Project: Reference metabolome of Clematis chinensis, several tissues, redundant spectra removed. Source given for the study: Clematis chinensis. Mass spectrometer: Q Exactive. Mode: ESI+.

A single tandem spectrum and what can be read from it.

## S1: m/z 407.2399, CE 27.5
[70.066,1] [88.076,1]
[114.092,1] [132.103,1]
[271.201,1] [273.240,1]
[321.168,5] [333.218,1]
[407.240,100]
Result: By mass alone: 132.103 C6H14NO2+, 114.092 C6H12NO+, 88.076 C4H10NO+, 70.066 C4H8N+. Possible markers: 70.066 (proline immonium). Formula: undetermined. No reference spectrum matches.
